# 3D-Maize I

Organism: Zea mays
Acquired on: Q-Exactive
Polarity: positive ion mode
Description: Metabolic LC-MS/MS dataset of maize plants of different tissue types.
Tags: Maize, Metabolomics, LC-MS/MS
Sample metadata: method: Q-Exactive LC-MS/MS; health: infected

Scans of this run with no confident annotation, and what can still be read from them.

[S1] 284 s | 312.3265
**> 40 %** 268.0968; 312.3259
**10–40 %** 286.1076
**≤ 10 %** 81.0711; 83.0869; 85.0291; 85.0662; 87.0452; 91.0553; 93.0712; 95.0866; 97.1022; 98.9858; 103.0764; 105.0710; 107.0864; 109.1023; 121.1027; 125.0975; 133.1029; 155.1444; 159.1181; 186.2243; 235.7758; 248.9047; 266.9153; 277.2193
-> Best ion formula, uncertain: C20H42NO+. This scan alone may not settle the call.

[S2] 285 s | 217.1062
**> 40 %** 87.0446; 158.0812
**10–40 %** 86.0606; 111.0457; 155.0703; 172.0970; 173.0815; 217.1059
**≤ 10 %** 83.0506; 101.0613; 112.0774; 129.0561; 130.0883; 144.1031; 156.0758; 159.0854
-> Best ion formula, uncertain: C10H17O5+. Possibly formed in the source. Some main peaks are unassigned, so the spectrum may be mixed.

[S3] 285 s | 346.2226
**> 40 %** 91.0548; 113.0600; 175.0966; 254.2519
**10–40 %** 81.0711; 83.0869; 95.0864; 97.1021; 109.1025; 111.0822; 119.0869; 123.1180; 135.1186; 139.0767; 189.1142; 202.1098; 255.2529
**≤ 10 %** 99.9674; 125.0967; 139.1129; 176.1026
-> Best ion formula, uncertain: C17H32NO6+.
Chance of each structure for C17H28O6 [M+NH4]+: C=C(C)C(=O)OCCOC(=O)CCCCCCCCCC(=O)O 0.07; OCCOCCOCCOCCOCCOCc1ccccc1 0.04; other 0.89

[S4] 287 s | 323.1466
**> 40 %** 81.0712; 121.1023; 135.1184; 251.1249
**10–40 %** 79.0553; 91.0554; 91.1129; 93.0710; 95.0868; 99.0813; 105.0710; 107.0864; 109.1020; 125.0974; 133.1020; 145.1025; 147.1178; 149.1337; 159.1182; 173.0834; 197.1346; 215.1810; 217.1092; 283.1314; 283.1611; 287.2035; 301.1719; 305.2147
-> Small ions: 147.1178 C11H15+, 133.1020 C10H13+, 109.1020 C8H13+, 107.0864 C8H11+, 99.0813 C6H11O+.

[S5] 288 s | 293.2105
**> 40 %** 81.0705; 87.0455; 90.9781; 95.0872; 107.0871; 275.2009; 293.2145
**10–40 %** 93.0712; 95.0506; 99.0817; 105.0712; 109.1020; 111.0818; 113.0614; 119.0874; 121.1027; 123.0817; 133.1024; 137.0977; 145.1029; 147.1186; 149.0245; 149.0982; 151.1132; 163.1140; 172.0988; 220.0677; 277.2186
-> Mass differences fit H2O to 275.2009. Small ions: 109.1020 C8H13+, 81.0705 C6H9+.

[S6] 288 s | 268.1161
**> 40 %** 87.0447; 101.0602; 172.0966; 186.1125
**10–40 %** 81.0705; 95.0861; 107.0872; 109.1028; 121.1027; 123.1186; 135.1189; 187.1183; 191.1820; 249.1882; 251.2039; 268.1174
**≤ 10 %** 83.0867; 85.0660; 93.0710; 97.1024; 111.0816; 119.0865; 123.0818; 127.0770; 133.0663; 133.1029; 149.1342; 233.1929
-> Best ion formula, uncertain: C11H19NNaO5+. Another ion of the same compound would help confirm this.

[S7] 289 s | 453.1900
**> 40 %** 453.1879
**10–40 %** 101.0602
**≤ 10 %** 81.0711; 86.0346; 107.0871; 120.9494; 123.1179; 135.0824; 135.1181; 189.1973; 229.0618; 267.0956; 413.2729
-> Best ion formula, uncertain: C24H30NaO7+. This scan alone may not settle the call.

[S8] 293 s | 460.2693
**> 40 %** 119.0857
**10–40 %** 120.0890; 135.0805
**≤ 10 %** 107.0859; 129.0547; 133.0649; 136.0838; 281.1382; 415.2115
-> Small ions: 119.0857 C9H11+, 107.0859 C8H11+. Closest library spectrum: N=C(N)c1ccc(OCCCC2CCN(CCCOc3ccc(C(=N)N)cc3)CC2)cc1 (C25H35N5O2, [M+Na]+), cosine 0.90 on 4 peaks; too weak to name it.

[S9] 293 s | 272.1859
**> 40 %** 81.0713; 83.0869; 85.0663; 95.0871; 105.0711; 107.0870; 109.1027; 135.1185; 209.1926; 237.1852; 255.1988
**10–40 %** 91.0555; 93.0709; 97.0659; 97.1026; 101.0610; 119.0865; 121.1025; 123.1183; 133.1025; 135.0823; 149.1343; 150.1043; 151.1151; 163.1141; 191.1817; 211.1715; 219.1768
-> Best ion formula, uncertain: C14H26NO4+. This scan alone may not settle the call.

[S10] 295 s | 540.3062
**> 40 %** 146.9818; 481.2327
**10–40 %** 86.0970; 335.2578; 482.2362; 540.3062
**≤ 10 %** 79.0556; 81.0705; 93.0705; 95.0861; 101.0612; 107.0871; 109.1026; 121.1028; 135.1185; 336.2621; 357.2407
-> Mass differences fit C3H9N to 481.2327. Tentatively the lipid LPC 18:3 (C26H48NO7P, [M+Na]+).

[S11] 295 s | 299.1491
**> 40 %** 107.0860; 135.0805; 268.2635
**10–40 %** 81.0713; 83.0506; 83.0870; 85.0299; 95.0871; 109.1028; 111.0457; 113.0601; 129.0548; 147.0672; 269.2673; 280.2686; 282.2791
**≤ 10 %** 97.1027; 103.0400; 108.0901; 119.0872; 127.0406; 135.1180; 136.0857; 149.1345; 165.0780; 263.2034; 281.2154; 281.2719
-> Composition C15H23O6+; not identified further. This scan alone may not settle the call.

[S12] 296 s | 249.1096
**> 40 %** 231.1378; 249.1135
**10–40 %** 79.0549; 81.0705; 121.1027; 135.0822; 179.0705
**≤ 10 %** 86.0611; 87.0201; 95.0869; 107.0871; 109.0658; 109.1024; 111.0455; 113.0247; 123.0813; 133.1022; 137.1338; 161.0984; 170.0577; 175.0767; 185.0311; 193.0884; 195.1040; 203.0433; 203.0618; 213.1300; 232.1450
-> Small ions: 133.1022 C10H13+, 123.0813 C8H11O+, 109.0658 C7H9O+, 81.0705 C6H9+, 79.0549 C6H7+.

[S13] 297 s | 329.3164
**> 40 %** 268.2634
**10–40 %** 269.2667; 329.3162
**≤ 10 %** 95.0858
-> Likely N,N-dimethyl-3-(tetradecanoylamino)propan-1-amine oxide, CCCCCCCCCCCCCC(=O)NCCC[N+](C)(C)[O-] or a close isomer (C19H40N2O2, [M+H]+).
Chance of each structure for C19H40N2O2 [M+H]+: N,N-dimethyl-3-(tetradecanoylamino)propan-1-amine oxide, CCCCCCCCCCCCCC(=O)NCCC[N+](C)(C)[O-] 0.72; other 0.28

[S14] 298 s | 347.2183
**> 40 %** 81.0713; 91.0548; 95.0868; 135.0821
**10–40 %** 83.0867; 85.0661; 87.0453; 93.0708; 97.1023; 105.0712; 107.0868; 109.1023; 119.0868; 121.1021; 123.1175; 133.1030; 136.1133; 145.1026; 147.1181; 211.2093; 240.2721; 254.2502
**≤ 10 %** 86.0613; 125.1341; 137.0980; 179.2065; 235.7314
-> Best ion formula, uncertain: C19H32NaO4+.

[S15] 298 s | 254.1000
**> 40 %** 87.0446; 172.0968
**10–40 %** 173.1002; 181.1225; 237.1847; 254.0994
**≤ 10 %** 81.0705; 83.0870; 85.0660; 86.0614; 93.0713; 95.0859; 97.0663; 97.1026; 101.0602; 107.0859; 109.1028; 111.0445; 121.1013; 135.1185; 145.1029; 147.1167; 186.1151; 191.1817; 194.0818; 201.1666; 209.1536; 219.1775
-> Tentatively 2-[acetyl(2-acetyloxyethyl)amino]ethyl acetate, CC(=O)OCCN(CCOC(C)=O)C(C)=O (C10H17NO5, [M+Na]+).
Chance of each structure for C10H17NO5 [M+Na]+: 2-[acetyl(2-acetyloxyethyl)amino]ethyl acetate, CC(=O)OCCN(CCOC(C)=O)C(C)=O 0.59; other 0.41

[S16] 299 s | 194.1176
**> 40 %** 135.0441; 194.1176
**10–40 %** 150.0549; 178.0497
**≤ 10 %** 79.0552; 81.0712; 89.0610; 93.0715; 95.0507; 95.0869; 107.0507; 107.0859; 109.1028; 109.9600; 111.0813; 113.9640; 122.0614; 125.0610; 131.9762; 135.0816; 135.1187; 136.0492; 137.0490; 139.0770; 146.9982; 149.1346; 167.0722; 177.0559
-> Mass differences fit C3H9N to 135.0441. Likely formula C11H15NO2 ([M+H]+, ion C11H16NO2+). This scan alone may not settle the call.

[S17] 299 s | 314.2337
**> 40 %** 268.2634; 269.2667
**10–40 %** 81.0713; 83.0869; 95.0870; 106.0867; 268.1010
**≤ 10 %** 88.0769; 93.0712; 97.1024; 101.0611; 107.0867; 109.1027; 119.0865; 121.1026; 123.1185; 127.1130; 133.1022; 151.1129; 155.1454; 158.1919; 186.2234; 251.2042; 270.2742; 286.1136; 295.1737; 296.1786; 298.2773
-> Best ion formula, uncertain: C17H32NO4+.

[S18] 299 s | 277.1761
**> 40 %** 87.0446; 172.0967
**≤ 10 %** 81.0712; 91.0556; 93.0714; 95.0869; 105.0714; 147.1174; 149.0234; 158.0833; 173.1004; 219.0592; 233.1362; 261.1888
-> Best ion formula, uncertain: C12H25N2O5+. This scan alone may not settle the call.

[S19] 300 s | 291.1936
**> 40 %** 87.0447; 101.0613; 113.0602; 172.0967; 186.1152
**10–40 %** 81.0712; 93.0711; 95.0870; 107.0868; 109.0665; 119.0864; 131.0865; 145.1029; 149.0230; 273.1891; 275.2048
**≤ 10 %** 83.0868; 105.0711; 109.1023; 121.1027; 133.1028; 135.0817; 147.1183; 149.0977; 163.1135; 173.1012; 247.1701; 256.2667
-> Small ions: 113.0602 C6H9O2+, 87.0447 C4H7O2+.
